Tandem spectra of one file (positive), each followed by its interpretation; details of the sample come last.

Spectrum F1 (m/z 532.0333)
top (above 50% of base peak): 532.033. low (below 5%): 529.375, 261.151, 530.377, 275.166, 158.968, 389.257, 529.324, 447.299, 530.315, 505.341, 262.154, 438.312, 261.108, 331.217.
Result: Reads as inorganic or metal-containing ion. This scan alone may not settle the call. tR 9.6 min.

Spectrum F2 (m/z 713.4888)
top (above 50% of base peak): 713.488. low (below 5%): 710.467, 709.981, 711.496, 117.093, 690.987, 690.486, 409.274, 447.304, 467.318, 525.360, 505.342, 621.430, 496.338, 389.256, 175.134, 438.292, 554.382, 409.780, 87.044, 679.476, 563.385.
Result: Low-mass fragments fit 87.044 C4H7O2+. No formula scored well. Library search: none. tR 9.4 min.

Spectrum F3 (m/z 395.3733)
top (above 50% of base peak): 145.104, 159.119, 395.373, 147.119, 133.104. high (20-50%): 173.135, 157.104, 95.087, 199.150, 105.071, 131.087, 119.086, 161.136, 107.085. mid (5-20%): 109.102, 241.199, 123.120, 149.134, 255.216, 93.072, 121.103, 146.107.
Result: Low-mass fragments fit 149.134 C11H17+, 121.103 C9H13+, 95.087 C7H11+, 93.072 C7H9+. No formula scored well. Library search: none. tR 9.2 min.

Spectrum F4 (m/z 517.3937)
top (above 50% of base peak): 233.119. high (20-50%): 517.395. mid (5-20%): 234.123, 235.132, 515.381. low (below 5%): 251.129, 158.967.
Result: Best ion formula, uncertain: C30H54NaO5+. This scan alone may not settle the call. tR 9.7 min.
Assigned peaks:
233.119: C14H17O3+

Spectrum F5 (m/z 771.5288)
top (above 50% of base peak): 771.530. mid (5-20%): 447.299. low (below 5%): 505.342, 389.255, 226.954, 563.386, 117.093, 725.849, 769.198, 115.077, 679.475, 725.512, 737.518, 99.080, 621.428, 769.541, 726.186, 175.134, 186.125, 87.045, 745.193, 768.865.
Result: Low-mass fragments fit 115.077 C6H11O2+, 87.045 C4H7O2+. No formula scored well. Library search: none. tR 9.7 min.

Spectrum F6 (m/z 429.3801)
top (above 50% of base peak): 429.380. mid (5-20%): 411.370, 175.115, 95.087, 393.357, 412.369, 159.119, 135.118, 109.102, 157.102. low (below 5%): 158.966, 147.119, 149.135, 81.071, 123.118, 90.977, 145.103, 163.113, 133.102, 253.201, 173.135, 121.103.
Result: Neutral losses: H2O to 411.370, 2 H2O to 393.357. Low-mass fragments fit 157.102 C12H13+, 135.118 C10H15+, 123.118 C9H15+, 121.103 C9H13+, 109.102 C8H13+, 95.087 C7H11+, 81.071 C6H9+. No formula scored well. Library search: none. tR 9.4 min.

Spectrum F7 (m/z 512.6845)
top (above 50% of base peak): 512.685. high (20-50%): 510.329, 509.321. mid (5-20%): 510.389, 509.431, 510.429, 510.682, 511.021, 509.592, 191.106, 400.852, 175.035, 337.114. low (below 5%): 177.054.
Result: Reads as inorganic or metal-containing ion. This scan alone may not settle the call. tR 9.5 min.

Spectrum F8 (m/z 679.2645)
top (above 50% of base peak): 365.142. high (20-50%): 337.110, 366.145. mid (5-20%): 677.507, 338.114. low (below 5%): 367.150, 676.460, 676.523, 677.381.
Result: Ranked ion formulas (unconfirmed): C33H43O15+ (score 0.21, explains 64%). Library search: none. tR 9.5 min.

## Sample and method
Organism: Homo sapiens
Instrument: impact
Study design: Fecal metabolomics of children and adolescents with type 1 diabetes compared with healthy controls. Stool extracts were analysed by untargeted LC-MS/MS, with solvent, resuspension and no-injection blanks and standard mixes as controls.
This injection: material: feces; extract: methanol-water (1:1); method: C18 reverse phase, positive ESI, Bruker Maxis Impact; clinical group: healthy
Project: SEED Grants - - Fecal
Tags: GNPS, SEED Grants, Metabolomics, Fecal
